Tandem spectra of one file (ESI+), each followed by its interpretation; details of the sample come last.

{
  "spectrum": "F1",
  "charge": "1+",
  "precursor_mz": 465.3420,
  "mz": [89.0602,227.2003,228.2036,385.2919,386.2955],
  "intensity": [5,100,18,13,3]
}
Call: Candidate ion formulas, none certain: C24H49O8+ 0.39. Retention time: 5.4 min.

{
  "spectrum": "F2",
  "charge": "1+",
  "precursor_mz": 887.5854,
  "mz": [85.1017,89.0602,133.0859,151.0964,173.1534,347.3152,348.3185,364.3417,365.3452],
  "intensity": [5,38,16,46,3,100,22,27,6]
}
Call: Fragments with one fitting formula: 133.0859 C6H13O3+, 89.0602 C4H9O2+, 85.1017 C6H13+. Often a marker: 133.0859 (polyethylene glycol unit), 89.0602 (polyethylene glycol unit); isomers are possible. Retention time: 5.9 min.

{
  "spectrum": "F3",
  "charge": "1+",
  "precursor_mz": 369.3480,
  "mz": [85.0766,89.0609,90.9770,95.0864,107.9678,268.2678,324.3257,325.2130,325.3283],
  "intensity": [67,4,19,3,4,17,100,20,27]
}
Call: Tentative composition C22H45N2O2+. (p = 0.74). Retention time: 7.5 min.
Candidates for C22H44N2O2 [M+H]+, with the chance of each: 2-[acetyl(butyl)amino]hexadecanamide, CCCCCCCCCCCCCCC(C(N)=O)N(CCCC)C(C)=O, p=14%; other, p=86%
Peaks: 324.3257 = C21H42NO+; 85.0766 = C4H9N2+

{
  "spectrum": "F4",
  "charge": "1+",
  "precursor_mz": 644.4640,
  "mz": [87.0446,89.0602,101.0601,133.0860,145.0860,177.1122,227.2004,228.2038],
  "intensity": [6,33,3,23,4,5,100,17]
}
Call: Candidate ion formulas, none certain: C35H67NO7P+ 0.58. If right, neutral C35H66NO7P, [M+H]+. If C35H67NO7P+: peaks explained: 227.2004 C14H27O2+, 87.0446 C4H7O2+. Retention time: 5.2 min.

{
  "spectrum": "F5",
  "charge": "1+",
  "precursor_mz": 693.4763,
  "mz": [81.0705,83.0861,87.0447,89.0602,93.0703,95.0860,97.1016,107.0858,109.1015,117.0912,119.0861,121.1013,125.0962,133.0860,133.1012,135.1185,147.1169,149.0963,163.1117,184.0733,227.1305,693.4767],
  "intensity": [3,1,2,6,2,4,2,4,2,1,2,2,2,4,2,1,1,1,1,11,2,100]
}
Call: Fragments with one fitting formula: 163.1117 C11H15O+, 149.0963 C10H13O+, 147.1169 C11H15+, 133.1012 C10H13+, 133.0860 C6H13O3+, 125.0962 C8H13O+, 121.1013 C9H13+, 119.0861 C9H11+, 117.0912 C6H13O2+, 109.1015 C8H13+, 107.0858 C8H11+, 97.1016 C7H13+, 95.0860 C7H11+, 93.0703 C7H9+, 89.0602 C4H9O2+, 87.0447 C4H7O2+, 83.0861 C6H11+, 81.0705 C6H9+. Often a marker: 133.0860 (polyethylene glycol unit), 89.0602 (polyethylene glycol unit); isomers are possible. Retention time: 5.5 min.

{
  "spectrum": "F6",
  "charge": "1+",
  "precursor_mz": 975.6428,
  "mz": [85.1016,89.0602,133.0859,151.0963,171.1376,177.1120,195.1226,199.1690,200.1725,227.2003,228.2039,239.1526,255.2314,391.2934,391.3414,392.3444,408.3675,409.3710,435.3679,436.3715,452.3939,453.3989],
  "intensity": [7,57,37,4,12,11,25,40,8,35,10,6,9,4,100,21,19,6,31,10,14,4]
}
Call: Fragments with one fitting formula: 133.0859 C6H13O3+, 89.0602 C4H9O2+, 85.1016 C6H13+. Often a marker: 133.0859 (polyethylene glycol unit), 89.0602 (polyethylene glycol unit); isomers are possible. Retention time: 6.0 min.

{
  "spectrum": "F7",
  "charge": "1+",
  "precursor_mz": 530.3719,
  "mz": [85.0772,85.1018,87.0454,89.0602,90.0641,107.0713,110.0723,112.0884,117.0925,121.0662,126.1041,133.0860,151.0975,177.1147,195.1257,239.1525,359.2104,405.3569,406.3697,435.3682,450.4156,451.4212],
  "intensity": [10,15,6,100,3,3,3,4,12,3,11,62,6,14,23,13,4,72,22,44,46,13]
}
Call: Losses from the precursor: SO3 to 450.4156. Fragments with one fitting formula: 133.0860 C6H13O3+, 89.0602 C4H9O2+, 85.1018 C6H13+. Often a marker: 133.0860 (polyethylene glycol unit), 89.0602 (polyethylene glycol unit); isomers are possible. Retention time: 6.3 min.

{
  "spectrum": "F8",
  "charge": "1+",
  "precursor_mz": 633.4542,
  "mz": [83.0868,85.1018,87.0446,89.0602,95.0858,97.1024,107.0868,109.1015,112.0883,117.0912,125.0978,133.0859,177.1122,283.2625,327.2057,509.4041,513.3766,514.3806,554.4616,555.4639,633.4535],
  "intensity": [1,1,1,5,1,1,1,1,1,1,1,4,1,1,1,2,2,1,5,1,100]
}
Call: Likely formula C32H66O10 ([M+Na]+, ion C32H66NaO10+). Class: Organooxygen compounds. This ion alone may not settle the call. (p = 0.92). Retention time: 5.8 min.
Peaks: 633.4535 = C32H66NaO10+ (precursor); 513.3766 = C27H54NaO7+; 509.4041 = C27H57O8+; 283.2625 = C18H35O2+; 177.1122 = C8H17O4+; 133.0859 = C6H13O3+; 117.0912 = C6H13O2+; 109.1015 = C8H13+; 95.0858 = C7H11+; 89.0602 = C4H9O2+; 87.0446 = C4H7O2+; 85.1018 = C6H13+

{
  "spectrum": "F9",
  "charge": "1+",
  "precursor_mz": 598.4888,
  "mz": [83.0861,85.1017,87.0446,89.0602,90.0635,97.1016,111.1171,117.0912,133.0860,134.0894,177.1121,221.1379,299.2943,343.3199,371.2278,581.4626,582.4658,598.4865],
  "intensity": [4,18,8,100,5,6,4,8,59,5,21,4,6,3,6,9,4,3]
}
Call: [M+NH4]+ of C31H64O9; a weak lead is CCCCCCCCCCCCCCCOCCOCCOCCOCCOCCOCCOCCOCCO or something close to it. Class: Organooxygen compounds. (p = 0.68). Retention time: 6.3 min.
Candidates for C31H64O9 [M+NH4]+, with the chance of each: CCCCCCCCCCCCCCCOCCOCCOCCOCCOCCOCCOCCOCCO, p=68%; other, p=32%
Peaks: 598.4865 = C31H68NO9+ (precursor); 581.4626 = C31H65O9+; 371.2278 = C16H35O9+; 299.2943 = C19H39O2+; 117.0912 = C6H13O2+; 97.1016 = C7H13+; 87.0446 = C4H7O2+; 85.1017 = C6H13+; 83.0861 = C6H11+

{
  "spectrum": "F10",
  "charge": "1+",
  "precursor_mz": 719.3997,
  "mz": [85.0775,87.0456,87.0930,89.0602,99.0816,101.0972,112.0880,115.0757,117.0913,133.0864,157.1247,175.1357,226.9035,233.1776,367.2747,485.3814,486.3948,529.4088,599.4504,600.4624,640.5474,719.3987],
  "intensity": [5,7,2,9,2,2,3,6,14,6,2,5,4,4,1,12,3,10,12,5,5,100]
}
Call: Fragments with one fitting formula: 133.0864 C6H13O3+, 117.0913 C6H13O2+, 115.0757 C6H11O2+, 89.0602 C4H9O2+. Often a marker: 133.0864 (polyethylene glycol unit), 89.0602 (polyethylene glycol unit); isomers are possible. Retention time: 6.6 min.

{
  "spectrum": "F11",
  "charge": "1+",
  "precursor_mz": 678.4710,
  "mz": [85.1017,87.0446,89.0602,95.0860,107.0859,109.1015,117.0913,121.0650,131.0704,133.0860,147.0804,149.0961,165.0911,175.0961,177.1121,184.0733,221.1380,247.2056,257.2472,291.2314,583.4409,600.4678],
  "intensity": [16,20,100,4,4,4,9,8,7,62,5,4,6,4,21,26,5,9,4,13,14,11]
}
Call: Fragments with one fitting formula: 133.0860 C6H13O3+, 131.0704 C6H11O3+, 121.0650 C8H9O+, 117.0913 C6H13O2+, 89.0602 C4H9O2+, 87.0446 C4H7O2+, 85.1017 C6H13+. Often a marker: 133.0860 (polyethylene glycol unit), 89.0602 (polyethylene glycol unit); isomers are possible. Retention time: 5.4 min.

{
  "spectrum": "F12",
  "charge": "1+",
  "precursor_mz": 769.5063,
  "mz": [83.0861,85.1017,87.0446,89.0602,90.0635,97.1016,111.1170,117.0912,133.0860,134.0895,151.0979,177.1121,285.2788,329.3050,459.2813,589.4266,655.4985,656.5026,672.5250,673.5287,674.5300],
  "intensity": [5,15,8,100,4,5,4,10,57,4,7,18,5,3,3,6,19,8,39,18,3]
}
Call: Fragments with one fitting formula: 151.0979 C7H11N4+, 133.0860 C6H13O3+, 117.0912 C6H13O2+, 97.1016 C7H13+, 89.0602 C4H9O2+, 87.0446 C4H7O2+, 85.1017 C6H13+. Often a marker: 133.0860 (polyethylene glycol unit), 89.0602 (polyethylene glycol unit); isomers are possible. Retention time: 6.0 min.

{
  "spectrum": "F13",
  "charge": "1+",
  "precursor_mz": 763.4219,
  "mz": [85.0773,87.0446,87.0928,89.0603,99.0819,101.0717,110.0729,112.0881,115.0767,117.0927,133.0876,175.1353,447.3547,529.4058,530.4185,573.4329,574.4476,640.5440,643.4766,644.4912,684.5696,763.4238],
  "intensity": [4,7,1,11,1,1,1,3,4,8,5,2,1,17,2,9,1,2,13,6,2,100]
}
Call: Fragments with one fitting formula: 101.0717 C4H9N2O+, 89.0603 C4H9O2+, 87.0446 C4H7O2+. Often a marker: 89.0603 (polyethylene glycol unit); isomers are possible. Retention time: 6.6 min.

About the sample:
Organism: Homo sapiens
Instrument: Q Exactive
Material: skin swab
Project: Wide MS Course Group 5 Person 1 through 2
